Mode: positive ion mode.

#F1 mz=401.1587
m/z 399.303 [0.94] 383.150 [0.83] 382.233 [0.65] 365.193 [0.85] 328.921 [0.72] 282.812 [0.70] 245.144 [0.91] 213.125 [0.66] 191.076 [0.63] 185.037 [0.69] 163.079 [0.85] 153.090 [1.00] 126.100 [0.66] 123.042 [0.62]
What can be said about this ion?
Best ion formula, uncertain: C22H25O7+. This scan alone may not settle the call. Some main peaks are unassigned, so the spectrum may be mixed. It comes off at 3.7 min.

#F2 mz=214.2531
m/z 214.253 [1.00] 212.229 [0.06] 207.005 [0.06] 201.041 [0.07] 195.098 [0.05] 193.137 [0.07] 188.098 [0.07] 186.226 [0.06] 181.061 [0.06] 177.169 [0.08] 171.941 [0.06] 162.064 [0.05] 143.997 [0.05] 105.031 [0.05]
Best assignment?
Best ion formula, uncertain: C14H32N+. It comes off at 5.1 min.

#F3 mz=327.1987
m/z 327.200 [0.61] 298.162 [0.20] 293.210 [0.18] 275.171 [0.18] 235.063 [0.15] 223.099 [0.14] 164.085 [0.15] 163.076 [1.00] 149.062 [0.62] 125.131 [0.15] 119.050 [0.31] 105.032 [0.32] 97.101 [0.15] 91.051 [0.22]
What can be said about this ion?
Neutral losses: H2S to 293.210. Low-mass fragments fit 97.101 C7H13+. It comes off at 5.8 min.

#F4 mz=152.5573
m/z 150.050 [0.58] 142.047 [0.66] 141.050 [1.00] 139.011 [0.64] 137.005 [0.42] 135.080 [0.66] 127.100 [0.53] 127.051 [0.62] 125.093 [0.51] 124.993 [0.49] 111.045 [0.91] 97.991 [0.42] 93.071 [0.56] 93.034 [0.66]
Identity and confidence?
Unassigned. It comes off at 3.3 min.

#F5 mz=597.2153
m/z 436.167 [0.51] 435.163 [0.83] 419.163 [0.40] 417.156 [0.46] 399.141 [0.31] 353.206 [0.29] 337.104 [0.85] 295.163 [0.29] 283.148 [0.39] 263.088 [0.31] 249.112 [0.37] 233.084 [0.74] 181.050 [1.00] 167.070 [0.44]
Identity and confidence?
Best ion formula, uncertain: C28H37O14+. This scan alone may not settle the call. (p = 0.78). It comes off at 3.0 min.
Structure candidates for C28H36O14 [M+H]+, most likely first: COc1cc(C(=O)C2COC(c3cc(OC)c(OC4OC(CO)C(O)C(O)C4O)c(OC)c3)C2CO)cc(OC)c1O (0.05); COc1cc(C(=O)C2COC(c3cc(OC)c(O)c(OC)c3)C2COC2OC(CO)C(O)C(O)C2O)cc(OC)c1O (0.03); COc1cc(C2OCC(C(=O)c3c(OC)cc(OC4OC(CO)C(O)C(O)C4O)cc3OC)C2CO)cc(OC)c1O (0.03); other (0.89)
Peak formulas, by exact mass: 435.163 C22H27O9+; 417.156 C22H25O8+; 399.141 C22H23O7+; 283.148 C22H19+; 263.088 C21H11+; 249.112 C14H17O4+; 181.050 C9H9O4+; 167.070 C9H11O3+

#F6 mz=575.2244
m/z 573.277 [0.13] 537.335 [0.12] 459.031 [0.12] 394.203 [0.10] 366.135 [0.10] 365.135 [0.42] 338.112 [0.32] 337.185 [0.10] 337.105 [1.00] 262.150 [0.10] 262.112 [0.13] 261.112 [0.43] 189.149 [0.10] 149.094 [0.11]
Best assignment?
Tentative formulas, best first: C28H35N2O11+ (score 0.08, explains 71%). It comes off at 4.6 min.

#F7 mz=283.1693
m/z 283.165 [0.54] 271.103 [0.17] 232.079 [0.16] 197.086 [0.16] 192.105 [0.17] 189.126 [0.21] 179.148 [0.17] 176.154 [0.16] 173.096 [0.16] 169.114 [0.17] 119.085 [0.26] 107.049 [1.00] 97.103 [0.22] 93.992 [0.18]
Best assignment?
Tentative formulas, best first: C19H23O2+ (score 0.36, explains 36%). Neutral losses: C3H9NO2 to 192.105. It comes off at 4.5 min.

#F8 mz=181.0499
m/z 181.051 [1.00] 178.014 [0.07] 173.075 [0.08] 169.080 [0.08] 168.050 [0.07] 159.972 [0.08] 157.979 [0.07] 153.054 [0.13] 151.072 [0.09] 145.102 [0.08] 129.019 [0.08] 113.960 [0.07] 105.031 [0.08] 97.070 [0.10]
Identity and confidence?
Best ion formula, uncertain: C9H9O4+. It comes off at 2.8 min.

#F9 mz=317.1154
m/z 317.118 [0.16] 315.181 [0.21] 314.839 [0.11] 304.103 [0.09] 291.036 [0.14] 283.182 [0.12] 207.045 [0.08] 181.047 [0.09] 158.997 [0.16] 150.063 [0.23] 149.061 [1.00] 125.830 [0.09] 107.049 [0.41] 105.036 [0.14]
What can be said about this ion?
Best ion formula, uncertain: C15H22ClO5+. This spectrum alone may not be enough to confirm it. (p = 0.52). It comes off at 3.7 min.
Peak formulas, by exact mass: 317.118 C15H22ClO5+ (precursor); 149.061 C9H9O2+; 107.049 C7H7O+

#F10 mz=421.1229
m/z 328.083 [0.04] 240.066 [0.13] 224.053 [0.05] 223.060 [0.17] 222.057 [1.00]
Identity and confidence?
Best ion formula, uncertain: C18H26N2NaO4S2+. (p = 0.71). It comes off at 3.9 min.
Peak formulas, by exact mass: 240.066 C9H15NNaO3S+

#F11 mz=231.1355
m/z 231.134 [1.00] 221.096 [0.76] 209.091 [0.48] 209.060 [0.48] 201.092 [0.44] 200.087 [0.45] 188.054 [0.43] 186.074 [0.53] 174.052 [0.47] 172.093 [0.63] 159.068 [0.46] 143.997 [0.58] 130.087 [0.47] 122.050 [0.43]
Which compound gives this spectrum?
Best ion formula, uncertain: C13H20NaO2+. Another ion of the same compound would help confirm this. Some main peaks are unassigned, so the spectrum may be mixed. It comes off at 3.7 min.

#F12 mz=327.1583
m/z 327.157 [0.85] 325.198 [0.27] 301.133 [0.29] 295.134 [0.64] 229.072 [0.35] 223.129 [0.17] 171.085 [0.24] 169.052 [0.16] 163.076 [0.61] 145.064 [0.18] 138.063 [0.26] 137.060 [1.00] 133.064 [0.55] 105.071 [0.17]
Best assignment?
Best ion formula, uncertain: C20H23O4+. It comes off at 3.0 min.

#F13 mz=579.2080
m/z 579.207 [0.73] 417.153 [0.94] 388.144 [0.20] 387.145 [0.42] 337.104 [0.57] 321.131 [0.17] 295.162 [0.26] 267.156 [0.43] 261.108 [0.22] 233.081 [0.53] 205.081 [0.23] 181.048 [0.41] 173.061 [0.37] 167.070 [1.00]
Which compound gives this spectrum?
Neutral losses: C6H10O5 to 417.153. It comes off at 3.0 min.

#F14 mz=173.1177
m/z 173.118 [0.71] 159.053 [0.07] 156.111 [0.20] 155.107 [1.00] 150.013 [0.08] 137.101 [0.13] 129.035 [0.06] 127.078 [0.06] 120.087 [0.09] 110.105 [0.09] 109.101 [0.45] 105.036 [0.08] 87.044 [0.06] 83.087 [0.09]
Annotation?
Likely formula C9H16O3 ([M+H]+, ion C9H17O3+). This scan alone may not settle the call. (p = 0.90). It comes off at 3.4 min.
Structure candidates for C9H16O3 [M+H]+, most likely first: 4-oxononanoic acid, CCCCCC(=O)CCC(=O)O (0.18); 6-(2-hydroxybutyl)oxan-2-one, CCC(O)CC1CCCC(=O)O1 (0.05); other (0.77)
Peak formulas, by exact mass: 173.118 C9H17O3+ (precursor); 155.107 C9H15O2+; 109.101 C8H13+; 87.044 C4H7O2+; 83.087 C6H11+

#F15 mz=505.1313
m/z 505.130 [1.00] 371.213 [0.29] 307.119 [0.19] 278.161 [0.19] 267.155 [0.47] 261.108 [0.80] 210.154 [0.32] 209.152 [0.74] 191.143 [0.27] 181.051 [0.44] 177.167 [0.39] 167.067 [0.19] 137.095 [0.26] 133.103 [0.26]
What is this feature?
Best ion formula, uncertain: C22H26NaO12+. Another ion of the same compound would help confirm this. It comes off at 3.0 min.

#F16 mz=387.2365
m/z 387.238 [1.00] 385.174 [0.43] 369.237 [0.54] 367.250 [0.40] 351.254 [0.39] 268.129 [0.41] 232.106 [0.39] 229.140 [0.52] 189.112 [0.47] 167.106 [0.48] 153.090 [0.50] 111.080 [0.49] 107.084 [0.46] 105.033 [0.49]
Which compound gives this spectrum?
Best ion formula, uncertain: C20H35O7+. Another ion of the same compound would help confirm this. Some main peaks are unassigned, so the spectrum may be mixed. It comes off at 4.3 min.

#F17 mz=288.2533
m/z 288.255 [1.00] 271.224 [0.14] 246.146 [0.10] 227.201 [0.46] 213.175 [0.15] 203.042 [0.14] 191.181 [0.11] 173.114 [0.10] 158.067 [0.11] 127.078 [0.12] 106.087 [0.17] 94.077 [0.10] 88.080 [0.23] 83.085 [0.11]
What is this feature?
[M+H]+ of C16H33NO3; a weak lead is Lauryl diethanolamide, CCCCCCCCCCCC(=O)N(CCO)CCO or something close to it. It comes off at 5.0 min.

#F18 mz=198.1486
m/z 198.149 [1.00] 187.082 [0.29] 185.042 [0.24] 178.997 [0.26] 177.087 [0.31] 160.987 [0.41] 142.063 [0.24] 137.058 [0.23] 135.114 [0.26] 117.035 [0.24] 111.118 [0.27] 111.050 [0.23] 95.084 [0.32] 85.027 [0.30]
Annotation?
Best ion formula, uncertain: C11H20NO2+. Some main peaks are unassigned, so the spectrum may be mixed. It comes off at 3.8 min.

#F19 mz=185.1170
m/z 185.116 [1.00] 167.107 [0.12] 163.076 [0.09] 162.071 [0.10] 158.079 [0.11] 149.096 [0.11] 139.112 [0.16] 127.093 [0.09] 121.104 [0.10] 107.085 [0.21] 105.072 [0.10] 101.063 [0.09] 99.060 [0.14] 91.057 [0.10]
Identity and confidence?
Composition C10H17O3+; not identified further. It comes off at 3.0 min.

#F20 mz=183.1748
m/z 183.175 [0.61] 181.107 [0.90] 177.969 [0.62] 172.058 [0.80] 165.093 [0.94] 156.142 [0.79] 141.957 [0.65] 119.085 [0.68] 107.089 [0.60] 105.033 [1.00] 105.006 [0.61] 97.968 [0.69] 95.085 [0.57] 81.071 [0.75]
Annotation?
Best ion formula, uncertain: C12H23O+. Some main peaks are unassigned, so the spectrum may be mixed. It comes off at 5.3 min.

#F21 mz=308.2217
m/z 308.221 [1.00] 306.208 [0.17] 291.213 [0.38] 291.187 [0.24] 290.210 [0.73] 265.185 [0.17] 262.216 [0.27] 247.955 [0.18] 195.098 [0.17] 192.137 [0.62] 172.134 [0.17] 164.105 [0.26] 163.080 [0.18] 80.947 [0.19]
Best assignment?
Best ion formula, uncertain: C18H30NO3+. It comes off at 5.8 min.

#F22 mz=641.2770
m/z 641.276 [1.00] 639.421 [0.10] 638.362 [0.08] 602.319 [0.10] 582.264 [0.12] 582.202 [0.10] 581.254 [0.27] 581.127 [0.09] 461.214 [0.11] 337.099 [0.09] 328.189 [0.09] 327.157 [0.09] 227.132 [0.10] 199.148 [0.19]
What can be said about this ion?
Neutral losses: C3H9N to 582.202, C2H4O2 to 581.254, C6H12O6 to 461.214. It comes off at 5.5 min.

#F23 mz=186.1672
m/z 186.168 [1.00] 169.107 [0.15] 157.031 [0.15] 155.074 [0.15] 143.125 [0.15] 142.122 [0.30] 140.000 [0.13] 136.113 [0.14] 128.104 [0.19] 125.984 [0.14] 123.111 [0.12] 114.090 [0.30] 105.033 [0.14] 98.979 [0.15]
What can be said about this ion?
Not annotated. It comes off at 5.3 min.

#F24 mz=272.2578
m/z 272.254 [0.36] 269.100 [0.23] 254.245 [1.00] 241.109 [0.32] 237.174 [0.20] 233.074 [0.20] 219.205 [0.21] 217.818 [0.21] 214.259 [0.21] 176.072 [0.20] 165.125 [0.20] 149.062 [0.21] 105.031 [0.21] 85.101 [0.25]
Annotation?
Best ion formula, uncertain: C16H34NO2+. Some main peaks are unassigned, so the spectrum may be mixed. It comes off at 5.1 min.

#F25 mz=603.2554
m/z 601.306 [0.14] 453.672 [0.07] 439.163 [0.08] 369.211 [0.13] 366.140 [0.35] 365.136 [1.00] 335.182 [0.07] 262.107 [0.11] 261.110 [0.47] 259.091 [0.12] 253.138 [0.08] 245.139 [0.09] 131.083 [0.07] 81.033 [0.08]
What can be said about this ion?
No annotation. It comes off at 4.3 min.

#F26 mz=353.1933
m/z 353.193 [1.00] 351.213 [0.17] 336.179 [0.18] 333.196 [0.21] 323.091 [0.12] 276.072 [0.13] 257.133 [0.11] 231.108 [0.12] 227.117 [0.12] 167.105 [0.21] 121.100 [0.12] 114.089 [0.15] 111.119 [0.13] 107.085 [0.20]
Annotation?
Best ion formula, uncertain: C17H30NaO6+. Another ion of the same compound would help confirm this. It comes off at 4.8 min.

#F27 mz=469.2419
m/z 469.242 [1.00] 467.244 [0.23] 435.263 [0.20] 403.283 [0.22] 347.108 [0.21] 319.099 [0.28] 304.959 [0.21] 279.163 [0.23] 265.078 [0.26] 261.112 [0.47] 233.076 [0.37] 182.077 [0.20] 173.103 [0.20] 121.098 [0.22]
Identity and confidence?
Best ion formula, uncertain: C22H38NaO9+. Another ion of the same compound would help confirm this. It comes off at 4.7 min.

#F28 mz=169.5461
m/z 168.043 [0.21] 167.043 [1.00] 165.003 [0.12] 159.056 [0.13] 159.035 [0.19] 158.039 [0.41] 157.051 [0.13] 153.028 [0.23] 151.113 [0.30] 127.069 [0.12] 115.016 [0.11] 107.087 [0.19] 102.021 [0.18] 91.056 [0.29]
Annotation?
Not annotated. It comes off at 3.9 min.

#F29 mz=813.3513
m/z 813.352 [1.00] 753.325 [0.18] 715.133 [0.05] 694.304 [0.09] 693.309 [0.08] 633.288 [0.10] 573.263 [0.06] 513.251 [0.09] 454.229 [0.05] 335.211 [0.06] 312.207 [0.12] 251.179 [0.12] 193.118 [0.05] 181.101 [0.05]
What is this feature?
Neutral losses: C2H4O2 to 753.325, C6H12O6 to 633.288. It comes off at 5.8 min.

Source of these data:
Source: Homo sapiens
Instrument: maXis (Bruker Daltonics maXis series)
Preparation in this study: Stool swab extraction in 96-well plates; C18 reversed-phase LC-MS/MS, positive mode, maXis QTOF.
This injection: material: human stool
Dataset: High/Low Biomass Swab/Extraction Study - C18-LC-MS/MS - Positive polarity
Keywords: HighBiomass, LowBiomass
Repository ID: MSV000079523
